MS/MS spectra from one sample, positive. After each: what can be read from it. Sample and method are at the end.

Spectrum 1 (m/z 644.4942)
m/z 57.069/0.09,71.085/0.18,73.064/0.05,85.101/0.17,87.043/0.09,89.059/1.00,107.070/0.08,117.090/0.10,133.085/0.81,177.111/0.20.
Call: Tentatively CCCCCCCCCCCCOCCOCCOCCOCCOCCOCCOCCOCCOCCOCCO or a related isomer (C32H66O11, [M+NH4]+). Class: Organooxygen compounds. Confidence 0.53. Retention 11.0 min.
Candidates for C32H66O11 [M+NH4]+, with the chance of each: CCCCCCCCCCCCOCCOCCOCCOCCOCCOCCOCCOCCOCCOCCO (0.53); not listed (0.47)
Peak assignments: 57.069: C4H9+; 71.085: C5H11+; 73.064: C4H9O+; 85.101: C6H13+; 87.043: C4H7O2+; 89.059: C4H9O2+; 107.070: C4H11O3+; 117.090: C6H13O2+; 133.085: C6H13O3+; 177.111: C8H17O4+

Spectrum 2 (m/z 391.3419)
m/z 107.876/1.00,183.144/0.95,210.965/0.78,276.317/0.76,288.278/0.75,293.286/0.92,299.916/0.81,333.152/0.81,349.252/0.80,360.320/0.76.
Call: Composition C22H47O5+; not identified further. A better scan would help confirm this. Retention 10.7 min.

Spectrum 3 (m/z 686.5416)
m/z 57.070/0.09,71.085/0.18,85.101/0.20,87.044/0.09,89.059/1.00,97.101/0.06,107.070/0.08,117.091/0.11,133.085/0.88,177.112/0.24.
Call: Tentatively CCCCCCCCCCCCCCCOCCOCCOCCOCCOCCOCCOCCOCCOCCOCCO or a related isomer (C35H72O11, [M+NH4]+). Class: Organooxygen compounds. Confidence 0.52. Retention 10.9 min.
Candidates for C35H72O11 [M+NH4]+, with the chance of each: CCCCCCCCCCCCCCCOCCOCCOCCOCCOCCOCCOCCOCCOCCOCCO (0.40); not listed (0.60)
Peak assignments: 57.070: C4H9+; 71.085: C5H11+; 85.101: C6H13+; 87.044: C4H7O2+; 89.059: C4H9O2+; 97.101: C7H13+; 107.070: C4H11O3+; 117.091: C6H13O2+; 133.085: C6H13O3+; 177.112: C8H17O4+

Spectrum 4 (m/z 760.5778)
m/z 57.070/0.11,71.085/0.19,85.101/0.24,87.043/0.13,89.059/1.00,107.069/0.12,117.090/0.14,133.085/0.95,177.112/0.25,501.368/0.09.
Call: Tentatively CCCCCCCCCCCCCCOCCOCCOCCOCCOCCOCCOCCOCCOCCOCCOCCOCCO or a related isomer (C38H78O13, [M+NH4]+). Class: Organooxygen compounds. Confidence 0.51. Retention 10.6 min.
Candidates for C38H78O13 [M+NH4]+, with the chance of each: CCCCCCCCCCCCCCOCCOCCOCCOCCOCCOCCOCCOCCOCCOCCOCCOCCO (0.51); not listed (0.49)
Peak assignments: 57.070: C4H9+; 71.085: C5H11+; 85.101: C6H13+; 87.043: C4H7O2+; 89.059: C4H9O2+; 107.069: C4H11O3+; 117.090: C6H13O2+; 133.085: C6H13O3+; 177.112: C8H17O4+

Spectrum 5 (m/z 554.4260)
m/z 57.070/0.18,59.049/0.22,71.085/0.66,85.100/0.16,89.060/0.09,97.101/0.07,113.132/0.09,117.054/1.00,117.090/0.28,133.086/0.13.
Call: Likely formula C28H56O9 ([M+NH4]+, ion C28H60NO9+). Class: Carboxylic acids and derivatives. A better scan would help confirm this. Confidence 0.87. Retention 10.7 min.
Candidates for C28H56O9 [M+NH4]+, with the chance of each: CCCCCCCCCCCCCOCCOCCOCCOCCOCCOCCOCC(=O)OC (0.34); CCCCCCCCCCCCOCCOCCOCCOCCOCCOCCOCCC(=O)OC (0.04); not listed (0.62)
Peak assignments: 57.070: C4H9+; 59.049: C3H7O+; 71.085: C5H11+; 85.100: C6H13+; 89.060: C4H9O2+; 97.101: C7H13+; 113.132: C8H17+; 117.054: C5H9O3+; 117.090: C6H13O2+; 133.086: C6H13O3+

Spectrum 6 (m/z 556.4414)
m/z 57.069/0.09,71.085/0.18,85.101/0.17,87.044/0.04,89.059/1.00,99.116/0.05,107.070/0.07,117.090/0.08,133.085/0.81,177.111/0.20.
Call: Tentatively Octaethylene glycol monododecyl ether, CCCCCCCCCCCCOCCOCCOCCOCCOCCOCCOCCOCCO or a related isomer (C28H58O9, [M+NH4]+). Class: Organooxygen compounds. Confidence 0.57. Retention 11.0 min.
Candidates for C28H58O9 [M+NH4]+, with the chance of each: Octaethylene glycol monododecyl ether, CCCCCCCCCCCCOCCOCCOCCOCCOCCOCCOCCOCCO (0.57); not listed (0.43)
Peak assignments: 57.069: C4H9+; 71.085: C5H11+; 85.101: C6H13+; 87.044: C4H7O2+; 89.059: C4H9O2+; 99.116: C7H15+; 107.070: C4H11O3+; 117.090: C6H13O2+; 133.085: C6H13O3+; 177.111: C8H17O4+

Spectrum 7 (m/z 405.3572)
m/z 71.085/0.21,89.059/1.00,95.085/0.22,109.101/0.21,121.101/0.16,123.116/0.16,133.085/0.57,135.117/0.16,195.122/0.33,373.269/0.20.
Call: Tentative composition C23H49O5+. Another ion of the same compound would help confirm this. Confidence 0.79. Retention 11.0 min.
Peak assignments: 71.085: C5H11+; 95.085: C7H11+; 109.101: C8H13+; 121.101: C9H13+; 123.116: C9H15+; 135.117: C10H15+; 195.122: C8H19O5+

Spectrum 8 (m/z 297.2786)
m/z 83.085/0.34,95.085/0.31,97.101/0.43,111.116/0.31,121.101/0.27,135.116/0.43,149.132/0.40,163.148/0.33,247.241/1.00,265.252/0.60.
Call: Likely formula C19H36O2 ([M+H]+, ion C19H37O2+). Class: Fatty Acyls. Confidence 0.83. Retention 10.6 min.
Peak assignments: 83.085: C6H11+; 95.085: C7H11+; 97.101: C7H13+; 111.116: C8H15+; 121.101: C9H13+; 135.116: C10H15+; 149.132: C11H17+; 163.148: C12H19+; 247.241: C18H31+ loss of CH6O2; 265.252: C18H33O+ loss of CH4O

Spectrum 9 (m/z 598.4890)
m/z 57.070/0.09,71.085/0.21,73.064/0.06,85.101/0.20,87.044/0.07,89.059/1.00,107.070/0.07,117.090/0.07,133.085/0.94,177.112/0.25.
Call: Tentatively CCCCCCCCCCCCCCCOCCOCCOCCOCCOCCOCCOCCOCCO or a related isomer (C31H64O9, [M+NH4]+). Class: Organooxygen compounds. Confidence 0.63. Retention 10.9 min.
Candidates for C31H64O9 [M+NH4]+, with the chance of each: CCCCCCCCCCCCCCCOCCOCCOCCOCCOCCOCCOCCOCCO (0.63); not listed (0.37)
Peak assignments: 57.070: C4H9+; 71.085: C5H11+; 73.064: C4H9O+; 85.101: C6H13+; 87.044: C4H7O2+; 107.070: C4H11O3+; 117.090: C6H13O2+

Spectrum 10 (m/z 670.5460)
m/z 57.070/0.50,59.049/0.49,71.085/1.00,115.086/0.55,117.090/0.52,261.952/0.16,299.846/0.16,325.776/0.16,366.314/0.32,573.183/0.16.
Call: Tentative composition C35H76NO10+. Class: Organooxygen compounds. A better scan would help confirm this. Confidence 0.82. Retention 11.1 min.
Peak assignments: 57.070: C4H9+; 59.049: C3H7O+; 71.085: C5H11+; 117.090: C6H13O2+; 366.314: C26H40N+

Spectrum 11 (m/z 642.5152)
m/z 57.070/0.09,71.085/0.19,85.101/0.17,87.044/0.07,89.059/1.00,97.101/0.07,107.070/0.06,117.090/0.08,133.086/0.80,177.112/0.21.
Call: Tentatively CCCCCCCCCCCCCCCOCCOCCOCCOCCOCCOCCOCCOCCOCCO or a related isomer (C33H68O10, [M+NH4]+). Class: Organooxygen compounds. Confidence 0.58. Retention 10.9 min.
Candidates for C33H68O10 [M+NH4]+, with the chance of each: CCCCCCCCCCCCCCCOCCOCCOCCOCCOCCOCCOCCOCCOCCO (0.58); not listed (0.42)
Peak assignments: 57.070: C4H9+; 71.085: C5H11+; 85.101: C6H13+; 87.044: C4H7O2+; 89.059: C4H9O2+; 97.101: C7H13+; 107.070: C4H11O3+; 117.090: C6H13O2+; 133.086: C6H13O3+; 177.112: C8H17O4+

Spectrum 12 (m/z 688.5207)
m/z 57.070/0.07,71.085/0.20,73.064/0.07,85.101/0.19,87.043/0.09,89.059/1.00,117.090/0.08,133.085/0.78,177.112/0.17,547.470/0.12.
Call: Tentatively CCCCCCCCCCCCOCCOCCOCCOCCOCCOCCOCCOCCOCCOCCOCCO or a related isomer (C34H70O12, [M+NH4]+). Class: Organooxygen compounds. Confidence 0.55. Retention 11.0 min.
Candidates for C34H70O12 [M+NH4]+, with the chance of each: CCCCCCCCCCCCOCCOCCOCCOCCOCCOCCOCCOCCOCCOCCOCCO (0.55); not listed (0.45)
Peak assignments: 57.070: C4H9+; 71.085: C5H11+; 73.064: C4H9O+; 85.101: C6H13+; 87.043: C4H7O2+; 89.059: C4H9O2+; 117.090: C6H13O2+; 133.085: C6H13O3+; 177.112: C8H17O4+

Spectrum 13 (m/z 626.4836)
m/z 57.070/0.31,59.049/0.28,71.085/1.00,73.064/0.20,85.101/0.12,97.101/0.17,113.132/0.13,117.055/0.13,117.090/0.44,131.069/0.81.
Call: Likely formula C32H64O10 ([M+NH4]+, ion C32H68NO10+). Confidence 0.73. Retention 11.0 min.
Peak assignments: 57.070: C4H9+; 59.049: C3H7O+; 71.085: C5H11+; 73.064: C4H9O+; 85.101: C6H13+; 97.101: C7H13+; 113.132: C8H17+; 117.055: C5H9O3+; 117.090: C6H13O2+; 131.069: C6H11O3+

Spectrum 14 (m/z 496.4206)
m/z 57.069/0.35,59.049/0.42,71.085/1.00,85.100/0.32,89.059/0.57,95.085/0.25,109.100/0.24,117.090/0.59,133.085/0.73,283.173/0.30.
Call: Tentatively 3,6,9,12,15,18-Hexaoxadotriacontan-1-ol, CCCCCCCCCCCCCCOCCOCCOCCOCCOCCOCCO or a related isomer (C26H54O7, [M+NH4]+). Class: Organooxygen compounds. Confidence 0.51. Retention 10.6 min.
Candidates for C26H54O7 [M+NH4]+, with the chance of each: 3,6,9,12,15,18-Hexaoxadotriacontan-1-ol, CCCCCCCCCCCCCCOCCOCCOCCOCCOCCOCCO (0.34); CCCCCCCCCCCCCOCC(C)OCCOCCOCCOCCOCCO (in silico) (0.03); CCCCCCCCCCCCC(C)OCCOCCOCCOCCOCCOCCO (in silico) (0.03); not listed (0.60)
Peak assignments: 57.069: C4H9+; 59.049: C3H7O+; 71.085: C5H11+; 85.100: C6H13+; 95.085: C7H11+; 109.100: C8H13+; 117.090: C6H13O2+; 283.173: C12H27O7+

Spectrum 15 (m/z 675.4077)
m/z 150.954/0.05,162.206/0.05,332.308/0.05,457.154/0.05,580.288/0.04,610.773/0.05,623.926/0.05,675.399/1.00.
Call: Tentative composition C36H60NaO10+. A better scan would help confirm this. Retention 11.1 min.

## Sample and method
Source given for the study: environmental samples
MS platform: LTQ Orbitrap Elite
Material: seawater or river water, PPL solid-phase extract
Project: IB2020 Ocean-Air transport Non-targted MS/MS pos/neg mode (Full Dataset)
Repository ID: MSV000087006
